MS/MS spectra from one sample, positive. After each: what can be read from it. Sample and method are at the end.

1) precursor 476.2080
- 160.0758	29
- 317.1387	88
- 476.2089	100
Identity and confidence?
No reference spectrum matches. Tentative formulas, best first: C28H30NO6+, score 0.11. It comes off at 497 s.

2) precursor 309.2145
- 126.0527	29 C4H9NNaO2+ (loss of C11H21NO)
- 127.1118	1
- 160.0758	6
- 184.1697	17 C11H22NO+ (loss of C4H8NNaO2)
- 206.1517	28 C11H21NNaO+ (loss of C4H9NO2)
- 222.0920	2
- 227.1785	1
- 250.0863	11
- 251.2093	33 C13H28N2NaO+ (loss of C2H2O2)
- 265.2245	1
- 267.1128	5
- 287.2992	1
- 309.2149	100 C15H30N2NaO3+ (precursor)
What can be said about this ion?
[M+Na]+ of C15H30N2O3; best candidate, uncertain: carboxymethyl-dimethyl-[3-(octanoylamino)propyl]azanium, CCCCCCCC(=O)NCCC[N+](C)(C)CC(=O)[O-]. Class: Carboxylic acids and derivatives. Confidence 0.69. It comes off at 499 s.
Chance of each structure for C15H30N2O3 [M+Na]+: carboxymethyl-dimethyl-[3-(octanoylamino)propyl]azanium, CCCCCCCC(=O)NCCC[N+](C)(C)CC(=O)[O-]: 0.69 | something else: 0.31

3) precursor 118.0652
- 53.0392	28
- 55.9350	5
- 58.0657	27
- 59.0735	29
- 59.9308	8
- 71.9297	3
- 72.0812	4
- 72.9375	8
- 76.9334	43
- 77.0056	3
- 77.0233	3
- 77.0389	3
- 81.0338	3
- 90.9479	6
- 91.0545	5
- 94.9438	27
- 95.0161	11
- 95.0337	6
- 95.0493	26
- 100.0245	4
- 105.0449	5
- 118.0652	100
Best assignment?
Ion formula C8H8N+; adduct and structure open. It comes off at 499 s.

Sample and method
Organism or sample type: Caenorhabditis elegans
Acquired on: Q Exactive HF
Material: worm body (endo-metabolome)
Strain: N2 (wild type)
Genotype: wild type
Method: positive mode, MS2 top10
Project: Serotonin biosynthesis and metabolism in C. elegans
